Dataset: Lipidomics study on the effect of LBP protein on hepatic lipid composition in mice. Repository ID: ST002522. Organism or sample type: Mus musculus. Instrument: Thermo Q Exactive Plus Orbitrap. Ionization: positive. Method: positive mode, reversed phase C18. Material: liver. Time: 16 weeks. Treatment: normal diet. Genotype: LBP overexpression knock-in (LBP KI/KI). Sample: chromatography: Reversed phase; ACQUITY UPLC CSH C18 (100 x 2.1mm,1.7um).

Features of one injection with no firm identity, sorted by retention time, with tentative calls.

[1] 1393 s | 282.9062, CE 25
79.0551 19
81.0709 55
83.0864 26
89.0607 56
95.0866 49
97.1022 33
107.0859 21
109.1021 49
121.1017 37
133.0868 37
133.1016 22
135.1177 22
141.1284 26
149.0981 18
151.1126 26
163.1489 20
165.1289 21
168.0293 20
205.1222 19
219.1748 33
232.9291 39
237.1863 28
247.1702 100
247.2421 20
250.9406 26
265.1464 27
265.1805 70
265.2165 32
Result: Small ions: 81.0709 C6H9+, 79.0551 C6H7+. Formula: undetermined. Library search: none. The spectrum may be mixed.

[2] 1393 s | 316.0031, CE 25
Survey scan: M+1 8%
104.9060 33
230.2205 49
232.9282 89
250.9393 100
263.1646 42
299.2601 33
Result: Likely inorganic or metal-containing ion. This scan alone may not settle the call.

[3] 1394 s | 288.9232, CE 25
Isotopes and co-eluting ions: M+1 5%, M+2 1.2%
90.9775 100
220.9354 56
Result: Likely inorganic or metal-containing ion.

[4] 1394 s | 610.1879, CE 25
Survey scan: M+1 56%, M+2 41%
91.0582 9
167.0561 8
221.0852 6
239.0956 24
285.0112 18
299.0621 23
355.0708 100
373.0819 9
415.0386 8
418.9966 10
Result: Likely siloxane background ion.

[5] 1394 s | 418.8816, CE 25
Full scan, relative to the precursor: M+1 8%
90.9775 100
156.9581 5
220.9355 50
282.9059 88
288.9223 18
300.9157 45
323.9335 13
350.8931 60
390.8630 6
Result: Likely inorganic or metal-containing ion.

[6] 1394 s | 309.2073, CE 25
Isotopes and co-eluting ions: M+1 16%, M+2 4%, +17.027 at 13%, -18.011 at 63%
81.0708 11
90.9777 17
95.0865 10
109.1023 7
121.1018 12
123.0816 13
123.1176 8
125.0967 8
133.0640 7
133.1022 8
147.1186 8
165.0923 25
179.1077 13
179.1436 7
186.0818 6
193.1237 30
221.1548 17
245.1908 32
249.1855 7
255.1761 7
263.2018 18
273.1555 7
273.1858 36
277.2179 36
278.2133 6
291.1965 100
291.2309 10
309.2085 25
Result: Ion formula C18H29O4+; adduct and structure open.

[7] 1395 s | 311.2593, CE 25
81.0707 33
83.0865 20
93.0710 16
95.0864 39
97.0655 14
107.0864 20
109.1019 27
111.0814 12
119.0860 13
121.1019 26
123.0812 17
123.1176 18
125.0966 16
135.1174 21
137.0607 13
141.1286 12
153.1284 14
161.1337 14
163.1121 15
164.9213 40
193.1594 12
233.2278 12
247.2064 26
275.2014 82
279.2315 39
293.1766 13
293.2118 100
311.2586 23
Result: Ion formula probably C19H35O3+. The call may need more than this one scan. The spectrum may be mixed.
Assigned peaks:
m/z 311.2586 C19H35O3+ precursor
m/z 233.2278 C17H29+ (loss of C2H6O3)
m/z 193.1594 C13H21O+
m/z 163.1121 C11H15O+
m/z 161.1337 C12H17+
m/z 153.1284 C10H17O+
m/z 141.1286 C9H17O+
m/z 137.0607 C8H9O2+
m/z 135.1174 C10H15+
m/z 125.0966 C8H13O+
m/z 123.1176 C9H15+
m/z 123.0812 C8H11O+
m/z 121.1019 C9H13+
m/z 119.0860 C9H11+
m/z 111.0814 C7H11O+
m/z 109.1019 C8H13+
m/z 107.0864 C8H11+
m/z 97.0655 C6H9O+
m/z 95.0864 C7H11+
m/z 93.0710 C7H9+
m/z 83.0865 C6H11+
m/z 81.0707 C6H9+

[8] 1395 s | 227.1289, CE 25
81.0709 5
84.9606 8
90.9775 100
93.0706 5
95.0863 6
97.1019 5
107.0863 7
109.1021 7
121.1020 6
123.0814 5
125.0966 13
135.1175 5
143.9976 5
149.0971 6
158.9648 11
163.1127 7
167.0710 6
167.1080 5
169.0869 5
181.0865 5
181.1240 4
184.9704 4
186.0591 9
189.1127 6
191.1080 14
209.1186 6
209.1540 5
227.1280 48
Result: Ion formula probably C12H19O4+. May be an in-source fragment. Some main peaks are unassigned, so the spectrum may be mixed. The spectrum may be mixed.

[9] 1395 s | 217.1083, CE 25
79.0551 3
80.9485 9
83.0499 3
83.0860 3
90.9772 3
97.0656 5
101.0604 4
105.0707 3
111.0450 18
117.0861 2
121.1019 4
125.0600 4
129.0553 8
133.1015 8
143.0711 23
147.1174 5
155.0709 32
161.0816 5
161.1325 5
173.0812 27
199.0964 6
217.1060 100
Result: Small ions: 143.0711 C7H11O3+, 111.0450 C6H7O2+, 101.0604 C5H9O2+, 97.0656 C6H9O+, 83.0860 C6H11+, 83.0499 C5H7O+, 79.0551 C6H7+. Formula: undetermined. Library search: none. The spectrum may be mixed.

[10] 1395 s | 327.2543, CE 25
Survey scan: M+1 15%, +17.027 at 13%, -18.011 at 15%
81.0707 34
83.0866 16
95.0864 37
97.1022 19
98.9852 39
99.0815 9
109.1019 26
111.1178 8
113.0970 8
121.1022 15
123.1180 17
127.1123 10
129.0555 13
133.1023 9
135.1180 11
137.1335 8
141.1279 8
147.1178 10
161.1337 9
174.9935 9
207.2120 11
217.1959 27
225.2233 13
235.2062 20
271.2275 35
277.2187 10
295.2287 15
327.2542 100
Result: Ion formula C19H35O4+; adduct and structure open. This scan alone may not settle the call.
Assigned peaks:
m/z 327.2542 C19H35O4+ precursor
m/z 295.2287 C18H31O3+ (loss of CH4O)
m/z 277.2187 C18H29O2+ (loss of CH6O2)
m/z 225.2233 C15H29O+
m/z 217.1959 C16H25+
m/z 207.2120 C15H27+
m/z 161.1337 C12H17+
m/z 147.1178 C11H15+
m/z 141.1279 C9H17O+
m/z 137.1335 C10H17+
m/z 135.1180 C10H15+
m/z 133.1023 C10H13+
m/z 129.0555 C6H9O3+
m/z 127.1123 C8H15O+
m/z 123.1180 C9H15+
m/z 121.1022 C9H13+
m/z 113.0970 C7H13O+
m/z 111.1178 C8H15+
m/z 109.1019 C8H13+
m/z 99.0815 C6H11O+
m/z 97.1022 C7H13+
m/z 95.0864 C7H11+
m/z 83.0866 C6H11+
m/z 81.0707 C6H9+

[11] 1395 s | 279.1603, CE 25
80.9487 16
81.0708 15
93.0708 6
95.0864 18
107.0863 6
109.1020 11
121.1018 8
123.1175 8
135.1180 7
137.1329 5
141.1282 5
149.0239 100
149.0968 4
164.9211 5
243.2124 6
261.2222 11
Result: Likely formula C16H22O4 ([M+H]+, ion C16H23O4+). The spectrum may be mixed.
Structure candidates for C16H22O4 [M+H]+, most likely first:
Dibutyl phthalate, CCCCOC(=O)c1ccccc1C(=O)OCCCC: 30%
Diisobutyl phthalate, CC(C)COC(=O)c1ccccc1C(=O)OCC(C)C: 8%
Octyl hydrogen phthalate, CCCCCCCCOC(=O)c1ccccc1C(=O)O: 6%
MEHP, CCCCC(CC)COC(=O)c1ccccc1C(=O)O: 5%
Di-tert-butyl phthalate, CC(C)(C)OC(=O)c1ccccc1C(=O)OC(C)(C)C: 4%
other: 47%
Assigned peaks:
m/z 149.0968 C10H13O+
m/z 149.0239 C8H5O3+
m/z 141.1282 C9H17O+
m/z 137.1329 C10H17+
m/z 135.1180 C10H15+
m/z 123.1175 C9H15+
m/z 121.1018 C9H13+
m/z 109.1020 C8H13+
m/z 107.0863 C8H11+
m/z 95.0864 C7H11+
m/z 93.0708 C7H9+
m/z 81.0708 C6H9+

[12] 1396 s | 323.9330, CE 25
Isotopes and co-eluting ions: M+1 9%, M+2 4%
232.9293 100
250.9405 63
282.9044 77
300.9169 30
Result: Likely inorganic or metal-containing ion.

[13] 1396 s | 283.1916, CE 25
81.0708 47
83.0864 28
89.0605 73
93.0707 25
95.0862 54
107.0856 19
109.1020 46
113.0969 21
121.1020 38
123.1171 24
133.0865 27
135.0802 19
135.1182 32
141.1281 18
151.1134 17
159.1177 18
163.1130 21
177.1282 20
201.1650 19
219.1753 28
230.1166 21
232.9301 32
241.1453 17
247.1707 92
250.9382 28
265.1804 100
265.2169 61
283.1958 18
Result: Ion formula C16H27O4+; adduct and structure open. The spectrum may be mixed.
Assigned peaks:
m/z 283.1958 C16H27O4+ precursor
m/z 247.1707 C16H23O2+ (loss of 2 H2O)
m/z 241.1453 C13H21O4+ (loss of C3H6)
m/z 219.1753 C15H23O+ (loss of CH2O2 + H2O)
m/z 201.1650 C15H21+ (loss of CH6O4)
m/z 177.1282 C12H17O+
m/z 163.1130 C11H15O+
m/z 151.1134 C10H15O+
m/z 141.1281 C9H17O+
m/z 135.1182 C10H15+
m/z 123.1171 C9H15+
m/z 121.1020 C9H13+
m/z 113.0969 C7H13O+
m/z 109.1020 C8H13+
m/z 107.0856 C8H11+
m/z 95.0862 C7H11+
m/z 93.0707 C7H9+
m/z 83.0864 C6H11+
m/z 81.0708 C6H9+

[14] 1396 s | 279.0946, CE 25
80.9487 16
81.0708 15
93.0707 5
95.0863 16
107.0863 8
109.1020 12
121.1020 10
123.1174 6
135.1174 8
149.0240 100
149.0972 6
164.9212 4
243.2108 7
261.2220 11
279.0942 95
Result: Ion formula probably C18H16OP+. The call may need more than this one scan. The spectrum may be mixed.

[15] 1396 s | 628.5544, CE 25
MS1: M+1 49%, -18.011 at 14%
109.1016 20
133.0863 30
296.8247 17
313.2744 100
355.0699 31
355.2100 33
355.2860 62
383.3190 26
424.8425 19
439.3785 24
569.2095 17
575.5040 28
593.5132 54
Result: Ion formula C37H74NO6+; adduct and structure open. This scan alone may not settle the call.

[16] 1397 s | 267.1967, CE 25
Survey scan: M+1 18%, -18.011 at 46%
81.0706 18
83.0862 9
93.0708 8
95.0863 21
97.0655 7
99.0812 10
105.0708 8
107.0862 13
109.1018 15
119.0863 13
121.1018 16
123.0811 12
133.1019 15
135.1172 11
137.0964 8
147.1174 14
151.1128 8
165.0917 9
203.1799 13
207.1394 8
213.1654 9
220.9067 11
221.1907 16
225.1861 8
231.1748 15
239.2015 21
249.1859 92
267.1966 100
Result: Ion formula C16H27O3+; adduct and structure open.
Assigned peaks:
m/z 267.1966 C16H27O3+ precursor
m/z 239.2015 C15H27O2+ (loss of CO)
m/z 225.1861 C14H25O2+ (loss of C2H2O)
m/z 213.1654 C16H21+ (loss of 3 H2O)
m/z 207.1394 C13H19O2+ (loss of C3H8O)
m/z 165.0917 C10H13O2+
m/z 151.1128 C10H15O+
m/z 147.1174 C11H15+
m/z 137.0964 C9H13O+
m/z 135.1172 C10H15+
m/z 133.1019 C10H13+
m/z 123.0811 C8H11O+
m/z 121.1018 C9H13+
m/z 119.0863 C9H11+
m/z 109.1018 C8H13+
m/z 107.0862 C8H11+
m/z 105.0708 C8H9+
m/z 99.0812 C6H11O+
m/z 97.0655 C6H9O+
m/z 95.0863 C7H11+
m/z 93.0708 C7H9+
m/z 83.0862 C6H11+
m/z 81.0706 C6H9+

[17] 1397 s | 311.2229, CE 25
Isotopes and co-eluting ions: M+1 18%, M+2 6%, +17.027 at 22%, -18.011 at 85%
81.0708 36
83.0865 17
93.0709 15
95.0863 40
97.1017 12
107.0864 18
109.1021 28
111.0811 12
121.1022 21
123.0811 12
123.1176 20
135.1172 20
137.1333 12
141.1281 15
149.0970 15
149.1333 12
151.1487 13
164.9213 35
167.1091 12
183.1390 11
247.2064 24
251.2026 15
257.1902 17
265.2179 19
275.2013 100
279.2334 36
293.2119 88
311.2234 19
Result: Ion formula C18H31O4+; adduct and structure open.
Assigned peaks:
m/z 311.2234 C18H31O4+ precursor
m/z 265.2179 C17H29O2+ (loss of CH2O2)
m/z 251.2026 C16H27O2+ (loss of C2H4O2)
m/z 183.1390 C11H19O2+
m/z 151.1487 C11H19+
m/z 149.1333 C11H17+
m/z 149.0970 C10H13O+
m/z 141.1281 C9H17O+
m/z 137.1333 C10H17+
m/z 135.1172 C10H15+
m/z 123.1176 C9H15+
m/z 123.0811 C8H11O+
m/z 121.1022 C9H13+
m/z 111.0811 C7H11O+
m/z 109.1021 C8H13+
m/z 107.0864 C8H11+
m/z 97.1017 C7H13+
m/z 95.0863 C7H11+
m/z 93.0709 C7H9+
m/z 83.0865 C6H11+
m/z 81.0708 C6H9+

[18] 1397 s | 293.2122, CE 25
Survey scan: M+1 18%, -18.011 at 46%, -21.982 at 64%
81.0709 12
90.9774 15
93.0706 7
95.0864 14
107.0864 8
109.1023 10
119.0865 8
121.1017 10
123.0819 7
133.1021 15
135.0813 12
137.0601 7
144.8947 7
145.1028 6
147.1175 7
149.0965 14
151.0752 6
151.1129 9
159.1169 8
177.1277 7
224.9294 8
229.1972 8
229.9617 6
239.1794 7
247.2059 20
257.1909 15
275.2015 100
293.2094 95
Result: Losses from the precursor: H2O to 275.2015, 2 H2O to 257.1909. Small ions: 151.1129 C10H15O+, 147.1175 C11H15+, 145.1028 C11H13+, 135.0813 C9H11O+, 133.1021 C10H13+, 123.0819 C8H11O+, 121.1017 C9H13+, 119.0865 C9H11+, 109.1023 C8H13+, 107.0864 C8H11+, 95.0864 C7H11+, 93.0706 C7H9+, 81.0709 C6H9+. Formula: undetermined. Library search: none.

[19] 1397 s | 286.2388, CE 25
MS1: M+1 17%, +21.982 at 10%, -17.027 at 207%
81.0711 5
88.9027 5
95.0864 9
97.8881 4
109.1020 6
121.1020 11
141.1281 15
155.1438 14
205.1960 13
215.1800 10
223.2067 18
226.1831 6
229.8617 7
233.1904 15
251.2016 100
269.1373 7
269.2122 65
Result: Likely formula C16H28O3 ([M+NH4]+, ion C16H32NO3+).
Assigned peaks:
m/z 251.2016 C16H27O2+ (loss of H2O + NH3)
m/z 223.2067 C15H27O+ (loss of CH5NO2)
m/z 205.1960 C15H25+ (loss of CH7NO3)
m/z 155.1438 C10H19O+
m/z 141.1281 C9H17O+
m/z 121.1020 C9H13+
m/z 109.1020 C8H13+
m/z 95.0864 C7H11+
m/z 81.0711 C6H9+
